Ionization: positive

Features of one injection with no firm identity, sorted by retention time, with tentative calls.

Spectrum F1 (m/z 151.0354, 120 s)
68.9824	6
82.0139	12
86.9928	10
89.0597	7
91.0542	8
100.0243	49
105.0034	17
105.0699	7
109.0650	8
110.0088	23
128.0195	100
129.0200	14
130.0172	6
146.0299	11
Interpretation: Probably not a sample metabolite as such: magnesium adduct ion, MgC5H7N2O2+.

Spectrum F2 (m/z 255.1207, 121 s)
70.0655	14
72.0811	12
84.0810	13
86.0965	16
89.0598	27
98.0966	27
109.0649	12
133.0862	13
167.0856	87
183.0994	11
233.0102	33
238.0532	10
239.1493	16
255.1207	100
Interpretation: Fragments with one fitting formula: 133.0862 C6H13O3+, 98.0966 C6H12N+, 89.0598 C4H9O2+, 86.0965 C5H12N+, 84.0810 C5H10N+, 72.0811 C4H10N+, 70.0655 C4H8N+. Commonly read as 89.0598 (polyethylene glycol unit), 86.0965 (leucine or isoleucine immonium), 84.0810 (lysine or pipecolate immonium), though other structures fit.

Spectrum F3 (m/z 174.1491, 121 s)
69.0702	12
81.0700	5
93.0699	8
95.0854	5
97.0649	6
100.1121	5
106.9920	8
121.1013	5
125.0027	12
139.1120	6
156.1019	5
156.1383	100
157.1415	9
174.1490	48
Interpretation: [M+H]+ of C9H19NO2; best candidate, uncertain: 9-aminononanoic acid, NCCCCCCCCC(=O)O.
Peaks:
69.0702 C5H9+
81.0700 C6H9+
93.0699 C7H9+
95.0854 C7H11+
97.0649 C6H9O+
100.1121 C6H14N+
121.1013 C9H13+
139.1120 C9H15O+
156.1383 C9H18NO+
174.1490 C9H20NO2+ precursor
Ranked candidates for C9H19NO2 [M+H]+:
9-aminononanoic acid, NCCCCCCCCC(=O)O 0.65
something else 0.35

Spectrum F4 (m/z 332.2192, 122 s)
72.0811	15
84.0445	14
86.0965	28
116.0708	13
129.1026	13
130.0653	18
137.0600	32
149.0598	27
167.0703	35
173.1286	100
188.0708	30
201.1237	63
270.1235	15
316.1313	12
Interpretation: Likely formula C15H29N3O5 ([M+H]+, ion C15H30N3O5+).
Peaks:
72.0811 C4H10N+
84.0445 C4H6NO+
86.0965 C5H12N+
116.0708 C5H10NO2+
129.1026 C6H13N2O+
130.0653 C9H8N+
137.0600 C8H9O2+
149.0598 C9H9O2+
167.0703 C9H11O3+
173.1286 C8H17N2O2+
201.1237 C9H17N2O3+
Ranked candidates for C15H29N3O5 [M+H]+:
Thr-Val-Leu, CC(C)CC(NC(=O)C(NC(=O)C(N)C(C)O)C(C)C)C(=O)O 0.15
Thr-Val-Ile, CCC(C)C(NC(=O)C(NC(=O)C(N)C(C)O)C(C)C)C(=O)O 0.09
something else 0.76

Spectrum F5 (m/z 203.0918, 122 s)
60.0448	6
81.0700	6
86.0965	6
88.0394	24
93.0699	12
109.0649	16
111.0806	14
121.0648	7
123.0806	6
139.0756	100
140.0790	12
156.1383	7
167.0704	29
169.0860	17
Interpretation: Ion formula probably C9H15O5+.
Peaks:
81.0700 C6H9+
93.0699 C7H9+
109.0649 C7H9O+
111.0806 C7H11O+
121.0648 C8H9O+
123.0806 C8H11O+
139.0756 C8H11O2+
167.0704 C9H11O3+

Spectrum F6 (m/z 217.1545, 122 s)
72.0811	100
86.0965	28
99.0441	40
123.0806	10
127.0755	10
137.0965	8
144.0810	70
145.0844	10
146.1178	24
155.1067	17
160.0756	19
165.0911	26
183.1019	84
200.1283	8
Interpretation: Likely formula C10H20N2O3 ([M+H]+, ion C10H21N2O3+). Class: Carboxylic acids and derivatives.
Peaks:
72.0811 C4H10N+
86.0965 C5H12N+
99.0441 C5H7O2+
123.0806 C8H11O+
127.0755 C7H11O2+
137.0965 C9H13O+
146.1178 C7H16NO2+
155.1067 C9H15O2+
200.1283 C10H18NO3+

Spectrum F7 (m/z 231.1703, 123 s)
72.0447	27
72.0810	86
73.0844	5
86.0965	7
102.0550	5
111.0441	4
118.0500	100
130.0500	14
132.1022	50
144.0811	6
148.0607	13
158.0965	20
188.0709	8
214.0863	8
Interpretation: Likely formula C11H22N2O3 ([M+H]+, ion C11H23N2O3+).
Peaks:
72.0447 C3H6NO+
72.0810 C4H10N+
86.0965 C5H12N+
102.0550 C4H8NO2+
118.0500 C4H8NO3+
130.0500 C5H8NO3+
132.1022 C6H14NO2+
Ranked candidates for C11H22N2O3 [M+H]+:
Valylleucine, CC(C)CC(NC(=O)C(N)C(C)C)C(=O)O 0.15
2-[[(2S)-2-amino-3-methylbutanoyl]amino]hexanoic acid, CCCCC(NC(=O)C(N)C(C)C)C(=O)O 0.08
something else 0.77

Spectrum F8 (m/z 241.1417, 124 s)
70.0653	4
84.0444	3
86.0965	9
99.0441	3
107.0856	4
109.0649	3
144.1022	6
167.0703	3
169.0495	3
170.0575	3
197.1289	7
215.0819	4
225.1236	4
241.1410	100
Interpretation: Fragments with one fitting formula: 169.0495 C8H9O4+, 109.0649 C7H9O+, 107.0856 C8H11+, 99.0441 C5H7O2+, 86.0965 C5H12N+, 70.0653 C4H8N+. Commonly read as 86.0965 (leucine or isoleucine immonium), 70.0653 (proline immonium), though other structures fit.

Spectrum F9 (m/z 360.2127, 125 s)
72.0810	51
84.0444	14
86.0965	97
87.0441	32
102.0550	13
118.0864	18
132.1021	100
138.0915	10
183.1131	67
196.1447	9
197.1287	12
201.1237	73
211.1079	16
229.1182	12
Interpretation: Likely formula C16H29N3O6 ([M+H]+, ion C16H30N3O6+).
Peaks:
72.0810 C4H10N+
84.0444 C4H6NO+
86.0965 C5H12N+
87.0441 C4H7O2+
102.0550 C4H8NO2+
118.0864 C5H12NO2+
132.1021 C6H14NO2+
138.0915 C8H12NO+
183.1131 C9H15N2O2+
196.1447 C10H18N3O+
197.1287 C10H17N2O2+
201.1237 C9H17N2O3+
211.1079 C10H15N2O3+
229.1182 C10H17N2O4+
Ranked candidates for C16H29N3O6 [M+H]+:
Glu-Val-Leu, CC(C)CC(NC(=O)C(NC(=O)C(N)CCC(=O)O)C(C)C)C(=O)O 0.09
Glu-Val-Ile, CCC(C)C(NC(=O)C(NC(=O)C(N)CCC(=O)O)C(C)C)C(=O)O 0.03
something else 0.88

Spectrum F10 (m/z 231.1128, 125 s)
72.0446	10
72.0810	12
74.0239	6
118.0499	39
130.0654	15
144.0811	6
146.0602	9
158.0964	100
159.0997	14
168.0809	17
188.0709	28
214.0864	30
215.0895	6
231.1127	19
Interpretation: [M+H]+ of C13H14N2O2; best candidate, uncertain: Tetrahydroharman-3-carboxylic acid, CC1NC(C(=O)O)Cc2c1[nH]c1ccccc21.
Peaks:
72.0446 C3H6NO+
72.0810 C4H10N+
74.0239 C2H4NO2+
130.0654 C9H8N+
144.0811 C10H10N+
146.0602 C9H8NO+
158.0964 C11H12N+
168.0809 C12H10N+
188.0709 C11H10NO2+
214.0864 C13H12NO2+
231.1127 C13H15N2O2+ precursor
Ranked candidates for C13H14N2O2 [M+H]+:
Tetrahydroharman-3-carboxylic acid, CC1NC(C(=O)O)Cc2c1[nH]c1ccccc21 0.53
something else 0.47

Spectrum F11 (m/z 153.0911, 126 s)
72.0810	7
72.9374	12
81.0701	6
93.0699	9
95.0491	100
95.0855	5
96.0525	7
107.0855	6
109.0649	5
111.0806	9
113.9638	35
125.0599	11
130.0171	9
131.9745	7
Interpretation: Likely formula C9H12O2 ([M+H]+, ion C9H13O2+).
Peaks:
81.0701 C6H9+
93.0699 C7H9+
95.0491 C6H7O+
95.0855 C7H11+
107.0855 C8H11+
109.0649 C7H9O+
111.0806 C7H11O+
125.0599 C7H9O2+

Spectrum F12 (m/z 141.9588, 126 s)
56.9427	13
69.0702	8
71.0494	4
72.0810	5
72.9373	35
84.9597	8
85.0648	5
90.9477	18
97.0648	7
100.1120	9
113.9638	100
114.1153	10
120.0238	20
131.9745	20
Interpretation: Reads as inorganic or metal-containing ion.

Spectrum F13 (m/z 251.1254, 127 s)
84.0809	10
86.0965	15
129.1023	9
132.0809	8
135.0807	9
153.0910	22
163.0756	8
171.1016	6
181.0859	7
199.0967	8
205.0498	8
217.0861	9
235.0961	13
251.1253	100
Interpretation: Fragments with one fitting formula: 171.1016 C9H15O3+, 132.0809 C9H10N+, 129.1023 C6H13N2O+, 86.0965 C5H12N+, 84.0809 C5H10N+. Commonly read as 86.0965 (leucine or isoleucine immonium), 84.0809 (lysine or pipecolate immonium), though other structures fit.

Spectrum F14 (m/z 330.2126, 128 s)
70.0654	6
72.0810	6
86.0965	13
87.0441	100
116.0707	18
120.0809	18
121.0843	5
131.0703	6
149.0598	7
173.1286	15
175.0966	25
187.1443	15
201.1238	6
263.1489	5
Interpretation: Ion formula probably C14H28N5O4+. The call may need more than this one scan.
Peaks:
70.0654 C4H8N+
72.0810 C4H10N+
86.0965 C5H12N+
87.0441 C4H7O2+
116.0707 C5H10NO2+
120.0809 C8H10N+
131.0703 C6H11O3+
149.0598 C9H9O2+
173.1286 C8H17N2O2+
175.0966 C8H15O4+
187.1443 C9H19N2O2+
201.1238 C9H17N2O3+

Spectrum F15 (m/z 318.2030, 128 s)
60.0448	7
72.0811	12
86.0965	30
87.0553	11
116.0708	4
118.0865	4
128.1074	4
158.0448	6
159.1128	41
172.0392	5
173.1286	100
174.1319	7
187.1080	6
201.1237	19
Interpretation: Tentatively Ser-Val-Leu, CC(C)CC(NC(=O)C(NC(=O)C(N)CO)C(C)C)C(=O)O or a related isomer (C14H27N3O5, [M+H]+).
Peaks:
60.0448 C2H6NO+
72.0811 C4H10N+
86.0965 C5H12N+
87.0553 C3H7N2O+
118.0865 C5H12NO2+
158.0448 C6H8NO4+
159.1128 C7H15N2O2+
172.0392 C10H6NO2+
173.1286 C8H17N2O2+
187.1080 C8H15N2O3+
201.1237 C9H17N2O3+
Ranked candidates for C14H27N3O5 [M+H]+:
Ser-Val-Ile, CCC(C)C(NC(=O)C(NC(=O)C(N)CO)C(C)C)C(=O)O 0.20
Ser-Val-Leu, CC(C)CC(NC(=O)C(NC(=O)C(N)CO)C(C)C)C(=O)O 0.15
Ser-Leu-Val, CC(C)CC(NC(=O)C(N)CO)C(=O)NC(C(=O)O)C(C)C 0.07
something else 0.58

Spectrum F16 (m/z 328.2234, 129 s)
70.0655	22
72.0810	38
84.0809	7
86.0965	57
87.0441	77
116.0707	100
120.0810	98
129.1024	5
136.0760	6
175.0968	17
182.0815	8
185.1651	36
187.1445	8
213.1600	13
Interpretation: Tentatively Leu-Val-Pro, CC(C)CC(N)C(=O)NC(C(=O)N1CCCC1C(=O)O)C(C)C or a related isomer (C16H29N3O4, [M+H]+). Class: Carboxylic acids and derivatives.
Peaks:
70.0655 C4H8N+
72.0810 C4H10N+
84.0809 C5H10N+
86.0965 C5H12N+
87.0441 C4H7O2+
116.0707 C5H10NO2+
120.0810 C8H10N+
129.1024 C6H13N2O+
136.0760 C8H10NO+
175.0968 C8H15O4+
182.0815 C9H12NO3+
185.1651 C10H21N2O+
187.1445 C9H19N2O2+
213.1600 C11H21N2O2+
Ranked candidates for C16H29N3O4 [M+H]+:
Val-Ile-Pro, CCC(C)C(NC(=O)C(N)C(C)C)C(=O)N1CCCC1C(=O)O 0.15
Val-Leu-Pro, CC(C)CC(NC(=O)C(N)C(C)C)C(=O)N1CCCC1C(=O)O 0.14
Leu-Val-Pro, CC(C)CC(N)C(=O)NC(C(=O)N1CCCC1C(=O)O)C(C)C 0.08
Ile-Val-Pro, CCC(C)C(N)C(=O)NC(C(=O)N1CCCC1C(=O)O)C(C)C 0.05
something else 0.58

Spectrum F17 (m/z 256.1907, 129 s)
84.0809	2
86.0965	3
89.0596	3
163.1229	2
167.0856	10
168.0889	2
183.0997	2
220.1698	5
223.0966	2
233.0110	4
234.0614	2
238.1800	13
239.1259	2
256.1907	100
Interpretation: Ion formula probably C14H26NO3+.
Peaks:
84.0809 C5H10N+
86.0965 C5H12N+
220.1698 C14H22NO+
238.1800 C14H24NO2+
256.1907 C14H26NO3+ precursor

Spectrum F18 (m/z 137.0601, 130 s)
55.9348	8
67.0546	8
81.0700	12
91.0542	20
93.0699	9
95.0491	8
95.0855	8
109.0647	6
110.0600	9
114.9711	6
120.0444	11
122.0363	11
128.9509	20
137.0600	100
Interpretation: Composition C8H9O2+; not identified further. Possibly formed in the source.

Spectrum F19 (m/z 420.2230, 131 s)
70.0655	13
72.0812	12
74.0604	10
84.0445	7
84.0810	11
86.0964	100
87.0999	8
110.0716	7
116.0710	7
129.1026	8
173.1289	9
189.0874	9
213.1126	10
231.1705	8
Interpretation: Composition C19H34NO9+; not identified further. A better scan would help confirm this.
Peaks:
213.1126 C11H17O4+

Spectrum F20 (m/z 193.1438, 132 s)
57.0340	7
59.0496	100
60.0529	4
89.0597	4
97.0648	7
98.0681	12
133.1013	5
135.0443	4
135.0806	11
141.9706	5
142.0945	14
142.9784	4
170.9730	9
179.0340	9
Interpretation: Ion formula probably C9H21O4+.
Peaks:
57.0340 C3H5O+
59.0496 C3H7O+
89.0597 C4H9O2+
97.0648 C6H9O+
Ranked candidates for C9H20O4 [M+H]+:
2-[2-(2-hydroxypropoxy)propoxy]propan-1-ol, CC(O)COC(C)COC(C)CO 0.16
3-[3-(3-hydroxypropoxy)propoxy]propan-1-ol, OCCCOCCCOCCCO 0.11
something else 0.73

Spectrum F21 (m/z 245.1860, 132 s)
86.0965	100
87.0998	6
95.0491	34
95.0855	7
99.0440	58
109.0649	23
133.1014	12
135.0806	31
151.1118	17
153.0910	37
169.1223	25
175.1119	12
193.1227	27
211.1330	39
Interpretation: Tentatively Leucylleucine, CC(C)CC(N)C(=O)NC(CC(C)C)C(=O)O or a related isomer (C12H24N2O3, [M+H]+).
Peaks:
86.0965 C5H12N+
95.0491 C6H7O+
95.0855 C7H11+
99.0440 C5H7O2+
109.0649 C7H9O+
133.1014 C10H13+
135.0806 C9H11O+
151.1118 C10H15O+
153.0910 C9H13O2+
169.1223 C10H17O2+
Ranked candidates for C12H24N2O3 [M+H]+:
H-Leu-Ile-OH, CCC(C)C(NC(=O)C(N)CC(C)C)C(=O)O 0.06
Leucylleucine, CC(C)CC(N)C(=O)NC(CC(C)C)C(=O)O 0.05
something else 0.89

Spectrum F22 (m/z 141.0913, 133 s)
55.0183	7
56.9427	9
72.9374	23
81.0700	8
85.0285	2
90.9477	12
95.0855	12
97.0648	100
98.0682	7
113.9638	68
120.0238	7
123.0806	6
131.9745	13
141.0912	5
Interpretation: Composition C8H13O2+; not identified further. Much of the strong signal is not assigned to this ion.

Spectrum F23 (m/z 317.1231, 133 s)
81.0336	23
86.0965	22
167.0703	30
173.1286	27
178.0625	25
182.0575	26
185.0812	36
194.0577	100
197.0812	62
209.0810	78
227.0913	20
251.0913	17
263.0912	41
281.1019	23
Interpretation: Losses from the precursor: 2 H2O to 281.1019, 3 H2O to 263.0912, C5H8O4 to 185.0812. Fragments with one fitting formula: 86.0965 C5H12N+, 81.0336 C5H5O+.

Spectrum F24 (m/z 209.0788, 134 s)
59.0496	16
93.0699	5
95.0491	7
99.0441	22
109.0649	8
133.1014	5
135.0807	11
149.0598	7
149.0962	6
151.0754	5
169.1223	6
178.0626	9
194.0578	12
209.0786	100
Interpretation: Fragments with one fitting formula: 109.0649 C7H9O+, 99.0441 C5H7O2+, 95.0491 C6H7O+, 93.0699 C7H9+, 59.0496 C3H7O+.

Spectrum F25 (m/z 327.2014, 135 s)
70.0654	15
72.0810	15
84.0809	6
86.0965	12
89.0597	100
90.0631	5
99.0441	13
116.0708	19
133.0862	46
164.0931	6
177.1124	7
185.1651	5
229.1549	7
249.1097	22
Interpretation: Fragments with one fitting formula: 164.0931 C7H10N5+, 133.0862 C6H13O3+, 116.0708 C5H10NO2+, 99.0441 C5H7O2+, 89.0597 C4H9O2+, 86.0965 C5H12N+, 84.0809 C5H10N+, 72.0810 C4H10N+, 70.0654 C4H8N+. Commonly read as 133.0862 (polyethylene glycol unit), 89.0597 (polyethylene glycol unit), 70.0654 (proline immonium), though other structures fit.

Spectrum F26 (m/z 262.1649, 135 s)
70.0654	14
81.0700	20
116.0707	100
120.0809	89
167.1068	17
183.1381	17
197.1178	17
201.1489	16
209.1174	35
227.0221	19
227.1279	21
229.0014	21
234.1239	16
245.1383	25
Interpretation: Ion formula probably C12H24NO5+.
Peaks:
70.0654 C4H8N+
81.0700 C6H9+
116.0707 C5H10NO2+
120.0809 C8H10N+
167.1068 C10H15O2+
183.1381 C11H19O2+
197.1178 C11H17O3+
201.1489 C11H21O3+
209.1174 C12H17O3+
227.1279 C12H19O4+
245.1383 C12H21O5+

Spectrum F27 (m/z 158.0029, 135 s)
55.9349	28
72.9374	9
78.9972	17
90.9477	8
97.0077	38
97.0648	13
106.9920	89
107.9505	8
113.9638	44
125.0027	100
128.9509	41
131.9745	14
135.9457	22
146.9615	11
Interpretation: Probably not a sample metabolite as such: iron adduct ion, FeC5H10O2+. A better scan would help confirm this.

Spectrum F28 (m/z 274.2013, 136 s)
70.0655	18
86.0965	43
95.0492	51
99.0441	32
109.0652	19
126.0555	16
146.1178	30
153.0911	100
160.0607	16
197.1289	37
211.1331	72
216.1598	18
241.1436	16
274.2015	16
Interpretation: Ion formula probably C14H28NO4+. A better scan would help confirm this.
Peaks:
70.0655 C4H8N+
86.0965 C5H12N+
95.0492 C6H7O+
99.0441 C5H7O2+
109.0652 C7H9O+
126.0555 C6H8NO2+
146.1178 C7H16NO2+
160.0607 C6H10NO4+
211.1331 C12H19O3+
216.1598 C11H22NO3+
274.2015 C14H28NO4+ precursor

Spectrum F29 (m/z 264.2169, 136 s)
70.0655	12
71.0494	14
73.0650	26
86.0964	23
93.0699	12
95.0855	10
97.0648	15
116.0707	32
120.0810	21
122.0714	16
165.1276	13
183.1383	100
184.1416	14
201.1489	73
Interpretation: Ion formula probably C13H30NO4+.
Peaks:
71.0494 C4H7O+
73.0650 C4H9O+
93.0699 C7H9+
95.0855 C7H11+
97.0648 C6H9O+
165.1276 C11H17O+
183.1383 C11H19O2+
201.1489 C11H21O3+
